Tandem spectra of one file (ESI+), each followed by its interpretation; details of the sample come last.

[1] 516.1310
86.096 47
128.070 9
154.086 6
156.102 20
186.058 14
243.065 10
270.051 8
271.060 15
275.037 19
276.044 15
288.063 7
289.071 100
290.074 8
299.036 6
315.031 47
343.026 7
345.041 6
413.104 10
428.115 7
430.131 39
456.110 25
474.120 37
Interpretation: Ranked ion formulas (unconfirmed): C25H26NO9S+ 0.71. Under C25H26NO9S+: fragment formulas: 474.120 C23H24NO8S+, 456.110 C23H22NO7S+, 430.131 C22H24NO6S+, 428.115 C22H22NO6S+, 413.104 C22H21O6S+, 345.041 C17H13O6S+, 343.026 C17H11O6S+, 315.031 C16H11O5S+, 299.036 C16H11O4S+, 289.071 C15H13O6+, 275.037 C14H11O4S+, 271.060 C15H11O5+, 243.065 C14H11O4+, 186.058 C8H12NO2S+, 156.102 C8H14NO2+, 154.086 C8H12NO2+, 128.070 C6H10NO2+, 86.096 C5H12N+. Precursor loses C2H2O to 474.120, C2H4O2 to 456.110, C3H2O3 to 430.131. It comes off at 4.2 min.

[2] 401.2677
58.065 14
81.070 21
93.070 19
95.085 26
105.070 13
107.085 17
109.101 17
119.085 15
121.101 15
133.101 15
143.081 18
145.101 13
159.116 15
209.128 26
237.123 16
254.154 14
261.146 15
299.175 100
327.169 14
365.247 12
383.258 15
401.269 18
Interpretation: Precursor loses H2O to 383.258, 2 H2O to 365.247. Fragments with one fitting formula: 159.116 C12H15+, 145.101 C11H13+, 143.081 C6H11N2O2+, 133.101 C10H13+, 121.101 C9H13+, 119.085 C9H11+, 109.101 C8H13+, 107.085 C8H11+, 105.070 C8H9+, 95.085 C7H11+, 93.070 C7H9+, 81.070 C6H9+, 58.065 C3H8N+. It comes off at 4.2 min.

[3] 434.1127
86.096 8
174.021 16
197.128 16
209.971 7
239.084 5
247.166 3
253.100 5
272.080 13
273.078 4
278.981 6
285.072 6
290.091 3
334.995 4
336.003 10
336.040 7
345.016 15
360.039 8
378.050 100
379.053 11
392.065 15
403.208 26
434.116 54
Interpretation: Precursor loses C3H6 to 392.065, C4H8 to 378.050. Fragments with one fitting formula: 86.096 C5H12N+. It comes off at 4.3 min.

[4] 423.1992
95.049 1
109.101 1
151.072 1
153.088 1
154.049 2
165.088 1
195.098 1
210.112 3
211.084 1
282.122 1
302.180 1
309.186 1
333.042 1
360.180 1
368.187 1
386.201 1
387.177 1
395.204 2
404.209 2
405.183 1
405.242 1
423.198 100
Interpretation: Ion formula probably C21H28N4NaO4+. (p = 0.51). It comes off at 4.3 min.
Fragment ions: 95.049 C6H7O+ | 109.101 C8H13+ | 151.072 C7H12NaO2+ | 153.088 C7H14NaO2+ | 154.049 C7H8NO3+ | 165.088 C8H14NaO2+ | 195.098 C9H16NaO3+ | 210.112 C11H16NO3+ | 211.084 C11H12N2NaO+ | 395.204 C20H28N4NaO3+ | 423.198 C21H28N4NaO4+ precursor

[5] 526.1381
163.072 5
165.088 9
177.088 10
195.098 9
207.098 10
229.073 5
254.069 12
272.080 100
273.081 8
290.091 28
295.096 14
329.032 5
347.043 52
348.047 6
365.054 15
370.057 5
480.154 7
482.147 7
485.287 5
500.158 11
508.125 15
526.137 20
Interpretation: Ranked ion formulas (unconfirmed): C28H24F3NO4P+ 0.13. It comes off at 4.2 min.

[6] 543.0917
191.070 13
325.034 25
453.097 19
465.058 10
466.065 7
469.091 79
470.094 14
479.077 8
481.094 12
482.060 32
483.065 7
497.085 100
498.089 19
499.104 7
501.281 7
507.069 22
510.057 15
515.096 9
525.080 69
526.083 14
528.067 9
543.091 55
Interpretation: Likely formula C29H18O11 ([M+H]+, ion C29H19O11+). (p = 0.87). It comes off at 4.3 min.
Fragment ions: 325.034 C17H9O7+ | 453.097 C27H17O7+ | 469.091 C27H17O8+ | 482.060 C27H14O9+• | 497.085 C28H17O9+ | 507.069 C29H15O9+ | 515.096 C28H19O10+ | 525.080 C29H17O10+ | 543.091 C29H19O11+ precursor

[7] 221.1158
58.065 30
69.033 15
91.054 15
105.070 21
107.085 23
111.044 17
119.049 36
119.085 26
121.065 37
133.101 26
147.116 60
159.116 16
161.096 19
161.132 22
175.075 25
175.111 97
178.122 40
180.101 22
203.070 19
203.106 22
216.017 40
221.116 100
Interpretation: Likely formula C13H16O3 ([M+H]+, ion C13H17O3+). (p = 0.81). It comes off at 4.2 min.
Fragment ions: 69.033 C4H5O+ | 91.054 C7H7+ | 105.070 C8H9+ | 107.085 C8H11+ | 111.044 C6H7O2+ | 119.049 C8H7O+ | 119.085 C9H11+ | 121.065 C8H9O+ | 133.101 C10H13+ | 147.116 C11H15+ | 159.116 C12H15+ | 161.096 C11H13O+ | 175.075 C11H11O2+ | 175.111 C12H15O+ | 203.106 C13H15O2+ | 221.116 C13H17O3+ precursor

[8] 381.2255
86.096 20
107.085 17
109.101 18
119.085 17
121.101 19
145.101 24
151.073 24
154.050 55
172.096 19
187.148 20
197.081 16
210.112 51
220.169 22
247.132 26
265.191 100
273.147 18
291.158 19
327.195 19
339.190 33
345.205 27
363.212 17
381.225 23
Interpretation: Precursor loses 2 H2O to 345.205, 3 H2O to 327.195. Fragments with one fitting formula: 172.096 C8H14NO3+, 154.050 C7H8NO3+, 145.101 C11H13+, 121.101 C9H13+, 119.085 C9H11+, 109.101 C8H13+, 107.085 C8H11+, 86.096 C5H12N+. It comes off at 4.2 min.

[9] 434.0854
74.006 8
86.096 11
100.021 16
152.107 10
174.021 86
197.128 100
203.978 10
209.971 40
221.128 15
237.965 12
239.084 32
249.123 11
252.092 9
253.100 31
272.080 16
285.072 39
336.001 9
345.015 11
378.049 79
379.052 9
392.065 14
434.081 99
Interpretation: Fragments with one fitting formula: 152.107 C9H14NO+, 86.096 C5H12N+. It comes off at 4.3 min.

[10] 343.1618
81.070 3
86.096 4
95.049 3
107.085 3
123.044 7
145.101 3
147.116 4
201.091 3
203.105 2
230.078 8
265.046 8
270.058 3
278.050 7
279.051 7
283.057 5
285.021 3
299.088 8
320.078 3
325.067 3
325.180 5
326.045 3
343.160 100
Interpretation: Likely formula C17H24N2O4 ([M+Na]+, ion C17H24N2NaO4+). It comes off at 4.3 min.

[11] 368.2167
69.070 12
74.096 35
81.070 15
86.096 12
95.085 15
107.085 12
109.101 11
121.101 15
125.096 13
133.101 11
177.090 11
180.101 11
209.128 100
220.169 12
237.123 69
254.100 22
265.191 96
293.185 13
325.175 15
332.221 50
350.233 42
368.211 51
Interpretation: Ranked ion formulas (unconfirmed): C18H30N3O5+ 0.22. Precursor loses C2H5NO2 to 293.185. Fragments with one fitting formula: 133.101 C10H13+, 125.096 C8H13O+, 121.101 C9H13+, 109.101 C8H13+, 107.085 C8H11+, 95.085 C7H11+, 86.096 C5H12N+, 81.070 C6H9+, 74.096 C4H12N+, 69.070 C5H9+. It comes off at 4.2 min.

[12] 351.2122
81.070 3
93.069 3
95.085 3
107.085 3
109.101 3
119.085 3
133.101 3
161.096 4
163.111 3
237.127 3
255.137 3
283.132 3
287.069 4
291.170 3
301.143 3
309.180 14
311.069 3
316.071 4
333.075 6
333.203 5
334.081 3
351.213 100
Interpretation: Ion formula probably C18H32NaO5+. This scan alone may not settle the call. It comes off at 4.4 min.

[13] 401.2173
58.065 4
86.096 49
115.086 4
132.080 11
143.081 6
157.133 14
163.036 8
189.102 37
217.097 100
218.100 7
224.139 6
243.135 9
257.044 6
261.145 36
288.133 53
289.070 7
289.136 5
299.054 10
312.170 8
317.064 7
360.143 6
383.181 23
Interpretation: [M+H]+ of C21H28N4O4; a weak lead is CC(C)CC1NC(=O)C(C)NC(=O)CNC(=O)C(=Cc2ccccc2)N(C)C1=O or something close to it. Likely class: Carboxylic acids and derivatives. (p = 0.51). It comes off at 4.3 min.
Fragment ions: 58.065 C3H8N+ | 86.096 C5H12N+ | 132.080 C9H10N+ | 143.081 C6H11N2O2+ | 157.133 C8H17N2O+ | 189.102 C11H13N2O+ | 217.097 C12H13N2O2+ | 224.139 C11H18N3O2+ | 288.133 C15H18N3O3+ | 312.170 C18H22N3O2+
Candidates for C21H28N4O4 [M+H]+, with the chance of each: CC(C)CC1NC(=O)C(C)NC(=O)CNC(=O)C(=Cc2ccccc2)N(C)C1=O 0.22 | CCC(C)C1NC(=O)C(C)NC(=O)CNC(=O)C(=Cc2ccccc2)N(C)C1=O (in silico) 0.03 | other 0.75

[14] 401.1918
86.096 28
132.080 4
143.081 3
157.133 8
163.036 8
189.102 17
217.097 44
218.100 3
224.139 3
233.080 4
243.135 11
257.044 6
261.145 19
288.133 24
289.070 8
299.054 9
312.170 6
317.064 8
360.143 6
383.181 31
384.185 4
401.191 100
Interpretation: Ranked ion formulas (unconfirmed): C19H25N6O4+ 0.64. The first would be C19H24N6O4 as [M+H]+. Under C19H25N6O4+: assigned ions: 383.181 C19H23N6O3+, 312.170 C18H22N3O2+, 288.133 C15H18N3O3+, 261.145 C12H17N6O+, 243.135 C12H15N6+, 233.080 C13H13O4+, 224.139 C11H18N3O2+, 217.097 C12H13N2O2+, 189.102 C11H13N2O+, 157.133 C8H17N2O+, 143.081 C6H11N2O2+, 132.080 C9H10N+, 86.096 C5H12N+. Precursor loses H2O to 383.181. It comes off at 4.3 min.

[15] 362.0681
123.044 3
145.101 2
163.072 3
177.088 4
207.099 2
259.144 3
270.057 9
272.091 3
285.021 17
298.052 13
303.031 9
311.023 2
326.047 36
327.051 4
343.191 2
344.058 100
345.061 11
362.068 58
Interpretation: Likely formula C17H15NO6S ([M+H]+, ion C17H16NO6S+). (p = 0.86). It comes off at 4.3 min.
Fragment ions: 270.057 C15H12NO2S+ | 285.021 C15H9O4S+ | 298.052 C16H12NO3S+ | 303.031 C15H11O5S+ | 326.047 C17H12NO4S+ | 344.058 C17H14NO5S+ | 362.068 C17H16NO6S+ precursor

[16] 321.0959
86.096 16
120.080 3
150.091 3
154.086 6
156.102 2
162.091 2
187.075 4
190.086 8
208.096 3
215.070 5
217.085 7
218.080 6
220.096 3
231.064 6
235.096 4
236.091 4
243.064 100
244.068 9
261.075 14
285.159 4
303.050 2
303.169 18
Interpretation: Precursor loses C2H4O2 to 261.075. Fragments with one fitting formula: 154.086 C8H12NO2+, 86.096 C5H12N+. It comes off at 4.3 min.

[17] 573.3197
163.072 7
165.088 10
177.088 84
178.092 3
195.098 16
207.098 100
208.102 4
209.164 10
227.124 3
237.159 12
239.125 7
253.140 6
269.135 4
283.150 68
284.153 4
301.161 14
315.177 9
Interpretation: Ion formula probably C36H45O6+. This ion alone may not settle the call. Some main peaks are unassigned, so the spectrum may be mixed. It comes off at 4.2 min.

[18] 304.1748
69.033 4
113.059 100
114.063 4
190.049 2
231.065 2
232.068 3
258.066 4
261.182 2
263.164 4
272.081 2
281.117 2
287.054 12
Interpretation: Tentatively C=C(C)C(=O)OCCOCCOCCOC(=O)C(=C)C (C14H22O6, [M+NH4]+). (p = 0.60). It comes off at 4.2 min.
Fragment ions: 113.059 C6H9O2+
Candidates for C14H22O6 [M+NH4]+, with the chance of each: C=C(C)C(=O)OCCOCCOCCOC(=O)C(=C)C 0.60 | other 0.40

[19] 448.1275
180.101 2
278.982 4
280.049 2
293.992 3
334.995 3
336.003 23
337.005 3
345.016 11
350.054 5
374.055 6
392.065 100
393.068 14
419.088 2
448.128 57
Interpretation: Reads as metal adduct ion. (p = 0.50). It comes off at 4.3 min.

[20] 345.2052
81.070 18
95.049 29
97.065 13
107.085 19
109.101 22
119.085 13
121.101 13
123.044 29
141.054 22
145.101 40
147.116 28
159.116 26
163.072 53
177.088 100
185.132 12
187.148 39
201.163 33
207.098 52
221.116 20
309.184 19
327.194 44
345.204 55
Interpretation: The ion is C21H29O4+. (p = 1.00). It comes off at 4.3 min.
Fragment ions: 81.070 C6H9+ | 95.049 C6H7O+ | 97.065 C6H9O+ | 107.085 C8H11+ | 109.101 C8H13+ | 119.085 C9H11+ | 121.101 C9H13+ | 123.044 C7H7O2+ | 141.054 C7H9O3+ | 145.101 C11H13+ | 147.116 C11H15+ | 159.116 C12H15+ | 185.132 C14H17+ | 187.148 C14H19+ | 201.163 C15H21+ | 221.116 C13H17O3+ | 309.184 C21H25O2+ | 327.194 C21H27O3+ | 345.204 C21H29O4+ precursor

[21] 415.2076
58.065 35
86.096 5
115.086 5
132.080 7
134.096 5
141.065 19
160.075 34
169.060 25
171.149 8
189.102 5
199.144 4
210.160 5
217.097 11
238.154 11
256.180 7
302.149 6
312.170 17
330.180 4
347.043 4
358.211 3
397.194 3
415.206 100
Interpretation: Ranked ion formulas (unconfirmed): C20H27N6O4+ 0.59. The first would be C20H26N6O4 as [M+H]+. Under C20H27N6O4+: main product ions: 330.180 C18H24N3O3+, 312.170 C18H22N3O2+, 302.149 C16H20N3O3+, 256.180 C16H22N3+, 238.154 C12H20N3O2+, 217.097 C12H13N2O2+, 210.160 C11H20N3O+, 199.144 C10H19N2O2+, 189.102 C11H13N2O+, 171.149 C9H19N2O+, 169.060 C7H9N2O3+, 160.075 C10H10NO+, 141.065 C6H9N2O2+, 134.096 C9H12N+, 132.080 C9H10N+, 115.086 C5H11N2O+, 86.096 C5H12N+, 58.065 C3H8N+. It comes off at 4.2 min.

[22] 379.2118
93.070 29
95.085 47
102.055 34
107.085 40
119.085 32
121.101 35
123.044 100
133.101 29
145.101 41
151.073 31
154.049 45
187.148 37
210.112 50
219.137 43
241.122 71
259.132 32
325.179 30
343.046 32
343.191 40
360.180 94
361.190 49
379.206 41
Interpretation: Ion formula probably C21H31O6+. This scan alone may not settle the call. (p = 0.85). It comes off at 4.3 min.
Fragment ions: 93.070 C7H9+ | 95.085 C7H11+ | 107.085 C8H11+ | 119.085 C9H11+ | 121.101 C9H13+ | 123.044 C7H7O2+ | 133.101 C10H13+ | 145.101 C11H13+ | 187.148 C14H19+ | 219.137 C14H19O2+ | 259.132 C16H19O3+ | 325.179 C21H25O3+ | 343.191 C21H27O4+ | 379.206 C21H31O6+ precursor

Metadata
Organism: Alternaria
Instrument: Q Exactive
Sample: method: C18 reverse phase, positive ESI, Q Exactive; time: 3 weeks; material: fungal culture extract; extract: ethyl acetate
Data set: Chemical and Genetic Fungal Diversity
